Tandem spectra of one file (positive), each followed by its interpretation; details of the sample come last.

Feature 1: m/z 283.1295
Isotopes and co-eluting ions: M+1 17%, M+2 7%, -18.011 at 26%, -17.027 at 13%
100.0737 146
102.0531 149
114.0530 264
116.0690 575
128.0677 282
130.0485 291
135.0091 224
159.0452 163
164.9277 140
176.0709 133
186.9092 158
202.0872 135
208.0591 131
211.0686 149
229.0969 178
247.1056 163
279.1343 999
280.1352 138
Tentative composition C10H23N2O5S+. This scan alone may not settle the call. It comes off at 8.3 min. Collision energy 20.

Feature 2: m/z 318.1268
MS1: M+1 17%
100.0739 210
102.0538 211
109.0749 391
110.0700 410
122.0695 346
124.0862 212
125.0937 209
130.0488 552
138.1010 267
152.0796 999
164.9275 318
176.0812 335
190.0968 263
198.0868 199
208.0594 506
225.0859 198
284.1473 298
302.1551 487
Tentative composition C12H20N3O7+. The call may need more than this one scan. Estimated probability 0.60. It comes off at 8.5 min. Collision energy 23.
Fragment ions: 100.0739: C5H10NO+; 102.0538: C4H8NO2+; 109.0749: C6H9N2+; 110.0700: C5H8N3+; 122.0695: C6H8N3+; 124.0862: C6H10N3+; 130.0488: C5H8NO3+; 138.1010: C7H12N3+; 152.0796: C7H10N3O+; 176.0812: C9H10N3O+; 190.0968: C10H12N3O+; 208.0594: C10H10NO4+; 225.0859: C10H13N2O4+ loss of C2H7NO3
Chance of each structure for C12H19N3O7 [M+H]+: N-(1-Deoxy-1-fructosyl)histidine, O=C(O)C(Cc1c[nH]cn1)NCC1(O)OC(CO)C(O)C1O 0.12; <small>D</small>-Fructose-<small>L</small>-histidine, O=C(O)C(Cc1cnc[nH]1)NCC(=O)C(O)C(O)C(O)CO 0.11; something else 0.77

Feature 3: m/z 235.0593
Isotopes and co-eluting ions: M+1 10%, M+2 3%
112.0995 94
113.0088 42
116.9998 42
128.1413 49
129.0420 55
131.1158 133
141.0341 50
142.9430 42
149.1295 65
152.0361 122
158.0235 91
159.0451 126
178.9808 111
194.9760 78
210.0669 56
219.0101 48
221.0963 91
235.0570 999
Formula: undetermined. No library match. It comes off at 8.5 min. Collision energy 16.

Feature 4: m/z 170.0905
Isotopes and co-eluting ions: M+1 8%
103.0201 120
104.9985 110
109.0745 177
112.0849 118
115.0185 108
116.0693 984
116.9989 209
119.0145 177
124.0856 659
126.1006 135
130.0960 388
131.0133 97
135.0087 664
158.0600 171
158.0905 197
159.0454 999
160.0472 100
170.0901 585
The ion is C7H12N3O2+. This scan alone may not settle the call. It comes off at 8.4 min. Collision energy 11.

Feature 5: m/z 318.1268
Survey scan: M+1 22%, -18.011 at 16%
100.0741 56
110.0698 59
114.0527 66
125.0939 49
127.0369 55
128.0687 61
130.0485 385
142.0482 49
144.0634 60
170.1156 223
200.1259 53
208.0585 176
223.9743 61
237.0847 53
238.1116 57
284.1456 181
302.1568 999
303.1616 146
Tentative composition C12H20N3O7+. The call may need more than this one scan. Some main peaks are unassigned, so the spectrum may be mixed. It comes off at 8.3 min. Collision energy 23.

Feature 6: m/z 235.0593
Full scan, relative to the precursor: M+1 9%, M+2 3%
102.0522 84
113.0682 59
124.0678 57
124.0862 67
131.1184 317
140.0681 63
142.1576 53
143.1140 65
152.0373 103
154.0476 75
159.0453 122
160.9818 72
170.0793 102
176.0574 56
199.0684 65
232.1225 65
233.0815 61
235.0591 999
Formula: undetermined. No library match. It comes off at 8.3 min. Collision energy 16.

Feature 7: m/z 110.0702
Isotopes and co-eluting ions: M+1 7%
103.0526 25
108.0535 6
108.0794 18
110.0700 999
The ion is C5H8N3+. Possibly formed in the source. It comes off at 8.3 min. Collision energy 6.

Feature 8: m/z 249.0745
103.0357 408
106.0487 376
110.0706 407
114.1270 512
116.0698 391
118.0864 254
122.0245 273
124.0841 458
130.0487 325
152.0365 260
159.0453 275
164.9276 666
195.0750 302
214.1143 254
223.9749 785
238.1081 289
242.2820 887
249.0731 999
By mass alone: 130.0487 C5H8NO3+, 116.0698 C5H10NO2+, 106.0487 C3H8NO3+. Formula: undetermined. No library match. It comes off at 8.3 min. Collision energy 17.

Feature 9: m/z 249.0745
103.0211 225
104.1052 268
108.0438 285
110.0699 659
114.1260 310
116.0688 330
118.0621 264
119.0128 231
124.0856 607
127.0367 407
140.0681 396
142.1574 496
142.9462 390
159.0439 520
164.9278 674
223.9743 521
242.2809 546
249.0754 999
By mass alone: 124.0856 C6H10N3+, 116.0688 C5H10NO2+, 110.0699 C5H8N3+, 108.0438 C6H6NO+, 104.1052 C5H14NO+. Often a marker: 110.0699 (histidine immonium), 104.1052 (choline); isomers are possible. Formula: undetermined. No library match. It comes off at 8.5 min. Collision energy 17.

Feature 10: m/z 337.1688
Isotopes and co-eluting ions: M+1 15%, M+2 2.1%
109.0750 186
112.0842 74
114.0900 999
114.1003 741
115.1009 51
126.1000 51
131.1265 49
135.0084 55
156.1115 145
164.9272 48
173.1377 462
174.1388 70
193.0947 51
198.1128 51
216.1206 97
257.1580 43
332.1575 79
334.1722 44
By mass alone: 173.1377 C7H17N4O+, 156.1115 C7H14N3O+, 109.0750 C6H9N2+. Formula: undetermined. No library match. It comes off at 8.5 min. Collision energy 25.

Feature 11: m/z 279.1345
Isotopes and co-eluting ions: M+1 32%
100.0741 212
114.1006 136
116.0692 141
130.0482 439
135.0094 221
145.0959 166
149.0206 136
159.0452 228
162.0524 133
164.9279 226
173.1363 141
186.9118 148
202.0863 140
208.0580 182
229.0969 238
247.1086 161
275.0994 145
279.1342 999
Losses from the precursor: CH4O to 247.1086. By mass alone: 145.0959 C6H13N2O2+, 130.0482 C5H8NO3+, 116.0692 C5H10NO2+. Formula: undetermined. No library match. It comes off at 8.4 min. Collision energy 20.

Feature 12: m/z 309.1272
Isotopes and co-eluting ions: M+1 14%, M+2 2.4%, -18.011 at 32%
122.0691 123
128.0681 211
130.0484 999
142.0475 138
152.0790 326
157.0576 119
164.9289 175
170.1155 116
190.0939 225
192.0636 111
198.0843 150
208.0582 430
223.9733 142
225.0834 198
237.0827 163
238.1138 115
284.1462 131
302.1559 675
[M+H]+ of C11H20N2O8; a weak lead is NC(=O)CCC(NCC(=O)C(O)C(O)C(O)CO)C(=O)O or something close to it. This scan alone may not settle the call. Estimated probability 0.50. It comes off at 8.4 min. Collision energy 22.
Fragment ions: 130.0484: C5H8NO3+; 170.1155: C9H16NO2+; 192.0636: C10H10NO3+; 208.0582: C10H10NO4+
Chance of each structure for C11H20N2O8 [M+H]+: NC(=O)CCC(NCC(=O)C(O)C(O)C(O)CO)C(=O)O 0.28; something else 0.72

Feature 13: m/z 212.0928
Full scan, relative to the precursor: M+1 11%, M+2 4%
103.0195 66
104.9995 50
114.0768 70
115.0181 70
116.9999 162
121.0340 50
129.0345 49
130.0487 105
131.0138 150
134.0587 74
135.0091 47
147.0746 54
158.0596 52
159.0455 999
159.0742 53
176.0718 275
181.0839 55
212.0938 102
Losses from the precursor: 2 H2O to 176.0718. Ranked ion formulas (unconfirmed): C7H18NO4S+ 0.55. The first would be C7H17NO4S as [M+H]+. Assuming C7H18NO4S+: fragments: 176.0718 C7H14NO2S+, 159.0455 C7H11O2S+, 130.0487 C5H8NO3+, 116.9999 C4H5O2S+, 104.9995 C3H5O2S+, 103.0195 C4H7OS+. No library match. It comes off at 8.3 min. Collision energy 14.5.

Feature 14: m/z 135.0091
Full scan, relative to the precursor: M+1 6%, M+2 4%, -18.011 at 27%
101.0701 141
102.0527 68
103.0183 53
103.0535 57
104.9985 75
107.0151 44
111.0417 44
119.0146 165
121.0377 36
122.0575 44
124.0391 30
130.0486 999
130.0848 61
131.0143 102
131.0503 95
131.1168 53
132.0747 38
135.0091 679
Formula: undetermined. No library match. It comes off at 8.4 min. Collision energy 8.

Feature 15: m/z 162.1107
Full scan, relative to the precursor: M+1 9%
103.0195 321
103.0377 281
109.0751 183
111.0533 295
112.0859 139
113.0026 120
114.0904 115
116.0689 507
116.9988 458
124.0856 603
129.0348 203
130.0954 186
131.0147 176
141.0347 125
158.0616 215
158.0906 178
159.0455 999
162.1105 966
Losses from the precursor: C2H6O to 116.0689, C3H9N to 103.0377. By mass alone: 116.0689 C5H10NO2+, 103.0377 C4H7O3+. Formula: undetermined. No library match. It comes off at 8.5 min. Collision energy 10.5.

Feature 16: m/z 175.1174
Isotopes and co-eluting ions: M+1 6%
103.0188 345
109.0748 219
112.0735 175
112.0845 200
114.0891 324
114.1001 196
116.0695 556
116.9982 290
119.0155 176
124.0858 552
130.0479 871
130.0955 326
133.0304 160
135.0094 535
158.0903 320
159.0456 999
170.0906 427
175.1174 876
Tentative composition C6H15N4O2+. It comes off at 8.4 min. Collision energy 12.

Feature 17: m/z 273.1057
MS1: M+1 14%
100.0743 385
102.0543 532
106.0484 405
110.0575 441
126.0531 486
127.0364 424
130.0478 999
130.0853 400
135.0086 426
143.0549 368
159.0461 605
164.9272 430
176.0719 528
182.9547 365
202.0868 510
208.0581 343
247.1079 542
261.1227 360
Tentative composition C11H17N2O6+. Another ion of the same compound would help confirm this. It comes off at 8.3 min. Collision energy 19.

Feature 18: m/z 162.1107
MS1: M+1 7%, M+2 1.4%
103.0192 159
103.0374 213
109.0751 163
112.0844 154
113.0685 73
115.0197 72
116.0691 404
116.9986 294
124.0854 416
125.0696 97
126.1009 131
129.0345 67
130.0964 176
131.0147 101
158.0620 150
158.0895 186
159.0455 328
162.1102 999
Losses from the precursor: C2H6O to 116.0691, C3H9N to 103.0374. By mass alone: 116.0691 C5H10NO2+, 103.0374 C4H7O3+. Formula: undetermined. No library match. It comes off at 8.3 min. Collision energy 10.5.

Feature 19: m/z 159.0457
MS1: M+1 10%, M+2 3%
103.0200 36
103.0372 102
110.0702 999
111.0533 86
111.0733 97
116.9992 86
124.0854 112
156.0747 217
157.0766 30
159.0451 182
By mass alone: 110.0702 C5H8N3+. Often a marker: 110.0702 (histidine immonium); isomers are possible. Formula: undetermined. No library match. It comes off at 8.3 min. Collision energy 10.

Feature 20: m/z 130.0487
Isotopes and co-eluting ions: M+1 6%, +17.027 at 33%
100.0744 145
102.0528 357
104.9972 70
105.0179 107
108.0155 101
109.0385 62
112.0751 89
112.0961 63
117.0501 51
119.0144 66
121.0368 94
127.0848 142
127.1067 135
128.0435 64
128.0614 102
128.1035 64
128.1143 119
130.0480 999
Tentative composition C5H8NO3+. It comes off at 8.3 min. Collision energy 8.

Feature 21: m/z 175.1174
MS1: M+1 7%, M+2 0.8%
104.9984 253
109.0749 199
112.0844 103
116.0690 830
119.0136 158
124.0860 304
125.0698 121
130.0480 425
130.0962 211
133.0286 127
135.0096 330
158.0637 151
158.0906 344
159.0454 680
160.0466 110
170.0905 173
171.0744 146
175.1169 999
Tentative composition C6H15N4O2+. It comes off at 8.3 min. Collision energy 12.

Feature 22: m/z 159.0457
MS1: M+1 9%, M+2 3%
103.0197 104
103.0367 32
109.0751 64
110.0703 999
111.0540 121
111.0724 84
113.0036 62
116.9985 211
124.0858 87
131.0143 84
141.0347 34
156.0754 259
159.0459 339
Losses from the precursor: C3H6 to 116.9985. By mass alone: 111.0540 C5H7N2O+. Formula: undetermined. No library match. It comes off at 8.5 min. Collision energy 10.

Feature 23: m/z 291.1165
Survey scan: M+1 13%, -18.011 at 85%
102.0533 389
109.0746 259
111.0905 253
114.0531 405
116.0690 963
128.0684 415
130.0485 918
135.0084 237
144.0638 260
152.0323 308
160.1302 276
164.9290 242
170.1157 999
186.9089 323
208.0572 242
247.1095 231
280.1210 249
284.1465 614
Tentative composition C11H19N2O7+. This scan alone may not settle the call. Estimated probability 0.73. It comes off at 8.3 min. Collision energy 21.
Fragment ions: 102.0533: C4H8NO2+; 109.0746: C6H9N2+; 111.0905: C6H11N2+; 114.0531: C5H8NO2+; 116.0690: C5H10NO2+; 130.0485: C5H8NO3+; 144.0638: C6H10NO3+; 152.0323: C7H6NO3+; 170.1157: C9H16NO2+

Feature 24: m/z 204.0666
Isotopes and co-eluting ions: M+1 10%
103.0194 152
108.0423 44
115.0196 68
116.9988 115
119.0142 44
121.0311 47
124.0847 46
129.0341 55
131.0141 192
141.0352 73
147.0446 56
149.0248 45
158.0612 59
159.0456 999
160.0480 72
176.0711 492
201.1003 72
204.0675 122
Losses from the precursor: CO to 176.0711, CH3NO to 159.0456. Formula: undetermined. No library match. It comes off at 8.3 min. Collision energy 14.

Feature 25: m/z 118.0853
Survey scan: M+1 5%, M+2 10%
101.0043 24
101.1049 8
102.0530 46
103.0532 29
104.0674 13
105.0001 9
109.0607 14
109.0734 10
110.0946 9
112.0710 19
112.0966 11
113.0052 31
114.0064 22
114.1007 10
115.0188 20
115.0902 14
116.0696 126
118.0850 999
The ion is C5H12NO2+. This scan alone may not settle the call. It comes off at 8.4 min. Collision energy 7.

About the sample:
Source: Homo sapiens
Acquired on: Agilent 6550 QTOF
Method: HILIC positive mode
Material: follicular fluid
Clinical group: unexplained infertility
Sample: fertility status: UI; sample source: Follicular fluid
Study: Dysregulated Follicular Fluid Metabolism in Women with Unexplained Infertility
